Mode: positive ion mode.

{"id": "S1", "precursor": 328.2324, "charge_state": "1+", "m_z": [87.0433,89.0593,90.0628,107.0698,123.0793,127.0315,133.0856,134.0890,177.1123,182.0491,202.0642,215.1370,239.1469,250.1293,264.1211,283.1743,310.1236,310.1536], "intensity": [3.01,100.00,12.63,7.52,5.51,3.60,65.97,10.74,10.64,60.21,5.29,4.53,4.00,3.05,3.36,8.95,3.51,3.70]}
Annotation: Ion C14H34NO7+, likely [M+NH4]+ of C14H30O7; structure open. RT = 229 s.
Peaks: 283.1743 C12H27O7+; 177.1123 C8H17O4+; 133.0856 C6H13O3+; 123.0793 C8H11O+; 107.0698 C4H11O3+; 89.0593 C4H9O2+
Structure candidates for C14H30O7 [M+NH4]+, most likely first: CCOCCOCCOCCOCCOCCOCCO (14%); CCC(O)COCCOCCOCCOCCOCCO (4%); something else (82%)

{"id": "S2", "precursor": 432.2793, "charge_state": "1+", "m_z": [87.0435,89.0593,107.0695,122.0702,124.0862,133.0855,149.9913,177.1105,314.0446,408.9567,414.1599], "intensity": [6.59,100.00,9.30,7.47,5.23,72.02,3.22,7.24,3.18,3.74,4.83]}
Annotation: Likely Nonaethylene glycol, OCCOCCOCCOCCOCCOCCOCCOCCOCCO (C18H38O10, [M+NH4]+). A better scan would help confirm this. RT = 258 s.
Peaks: 133.0855 C6H13O3+; 107.0695 C4H11O3+; 89.0593 C4H9O2+; 87.0435 C4H7O2+
Structure candidates for C18H38O10 [M+NH4]+, most likely first: Nonaethylene glycol, OCCOCCOCCOCCOCCOCCOCCOCCOCCO (72%); something else (28%)

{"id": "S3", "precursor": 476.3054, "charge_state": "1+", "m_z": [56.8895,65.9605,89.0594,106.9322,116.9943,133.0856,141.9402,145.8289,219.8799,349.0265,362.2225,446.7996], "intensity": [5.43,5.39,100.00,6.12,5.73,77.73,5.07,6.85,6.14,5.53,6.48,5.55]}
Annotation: Likely decaethylene glycol, OCCOCCOCCOCCOCCOCCOCCOCCOCCOCCO (C20H42O11, [M+NH4]+). RT = 265 s.
Peaks: 133.0856 C6H13O3+; 89.0594 C4H9O2+
Structure candidates for C20H42O11 [M+NH4]+, most likely first: decaethylene glycol, OCCOCCOCCOCCOCCOCCOCCOCCOCCOCCO (78%); COC(COCCOCCOCCOCCOCCOCCOCCOCCO)OC (3%); something else (19%)

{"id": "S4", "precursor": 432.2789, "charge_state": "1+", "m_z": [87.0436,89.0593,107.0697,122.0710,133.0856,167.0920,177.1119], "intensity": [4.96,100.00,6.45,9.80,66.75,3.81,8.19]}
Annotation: Likely Nonaethylene glycol, OCCOCCOCCOCCOCCOCCOCCOCCOCCO (C18H38O10, [M+NH4]+). Likely class: Organooxygen compounds. RT = 268 s.
Peaks: 177.1119 C8H17O4+; 133.0856 C6H13O3+; 107.0697 C4H11O3+; 89.0593 C4H9O2+; 87.0436 C4H7O2+
Structure candidates for C18H38O10 [M+NH4]+, most likely first: Nonaethylene glycol, OCCOCCOCCOCCOCCOCCOCCOCCOCCO (85%); something else (15%)

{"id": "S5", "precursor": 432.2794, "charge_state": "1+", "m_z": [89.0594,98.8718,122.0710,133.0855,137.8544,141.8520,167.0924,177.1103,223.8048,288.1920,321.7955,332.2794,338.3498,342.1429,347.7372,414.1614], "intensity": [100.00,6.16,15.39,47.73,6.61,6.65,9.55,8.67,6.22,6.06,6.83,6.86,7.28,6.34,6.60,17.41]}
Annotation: Likely Nonaethylene glycol, OCCOCCOCCOCCOCCOCCOCCOCCOCCO (C18H38O10, [M+NH4]+). Likely class: Organooxygen compounds. A better scan would help confirm this. RT = 277 s.
Peaks: 133.0855 C6H13O3+; 89.0594 C4H9O2+
Structure candidates for C18H38O10 [M+NH4]+, most likely first: Nonaethylene glycol, OCCOCCOCCOCCOCCOCCOCCOCCOCCO (72%); something else (28%)

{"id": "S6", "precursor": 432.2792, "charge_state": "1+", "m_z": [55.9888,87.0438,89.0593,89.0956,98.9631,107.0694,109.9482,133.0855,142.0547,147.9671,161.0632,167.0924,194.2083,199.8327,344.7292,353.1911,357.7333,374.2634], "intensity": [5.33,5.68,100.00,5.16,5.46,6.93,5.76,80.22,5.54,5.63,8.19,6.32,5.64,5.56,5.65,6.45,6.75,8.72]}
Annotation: Ion formula probably C18H42NO10+. A better scan would help confirm this. RT = 285 s.
Peaks: 133.0855 C6H13O3+; 107.0694 C4H11O3+; 89.0956 C5H13O+; 89.0593 C4H9O2+; 87.0438 C4H7O2+

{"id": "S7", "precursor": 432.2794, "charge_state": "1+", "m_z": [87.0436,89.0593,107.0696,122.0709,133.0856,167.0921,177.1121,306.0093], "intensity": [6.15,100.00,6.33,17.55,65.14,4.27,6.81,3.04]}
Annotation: Likely Nonaethylene glycol, OCCOCCOCCOCCOCCOCCOCCOCCOCCO (C18H38O10, [M+NH4]+). RT = 306 s.
Peaks: 177.1121 C8H17O4+; 133.0856 C6H13O3+; 107.0696 C4H11O3+; 89.0593 C4H9O2+; 87.0436 C4H7O2+
Structure candidates for C18H38O10 [M+NH4]+, most likely first: Nonaethylene glycol, OCCOCCOCCOCCOCCOCCOCCOCCOCCO (85%); something else (15%)

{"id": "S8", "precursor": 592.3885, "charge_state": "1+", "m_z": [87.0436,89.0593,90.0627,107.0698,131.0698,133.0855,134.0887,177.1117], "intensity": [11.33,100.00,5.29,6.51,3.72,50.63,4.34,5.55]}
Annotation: Ion C26H58NO13+, likely [M+NH4]+ of C26H54O13; structure open. Likely class: Organooxygen compounds. RT = 333 s.
Peaks: 177.1117 C8H17O4+; 133.0855 C6H13O3+; 107.0698 C4H11O3+; 89.0593 C4H9O2+; 87.0436 C4H7O2+
Structure candidates for C26H54O13 [M+NH4]+, most likely first: CCOCCOCCOCCOCCOCCOCCOCCOCCOCCOCCOCCOCCO (43%); OCCOCCOCCOCCOCCOCCCCOCCOCCOCCOCCOCCOCCO (5%); something else (52%)

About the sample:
Source given for the study: environmental samples
MS platform: Q Exactive
Study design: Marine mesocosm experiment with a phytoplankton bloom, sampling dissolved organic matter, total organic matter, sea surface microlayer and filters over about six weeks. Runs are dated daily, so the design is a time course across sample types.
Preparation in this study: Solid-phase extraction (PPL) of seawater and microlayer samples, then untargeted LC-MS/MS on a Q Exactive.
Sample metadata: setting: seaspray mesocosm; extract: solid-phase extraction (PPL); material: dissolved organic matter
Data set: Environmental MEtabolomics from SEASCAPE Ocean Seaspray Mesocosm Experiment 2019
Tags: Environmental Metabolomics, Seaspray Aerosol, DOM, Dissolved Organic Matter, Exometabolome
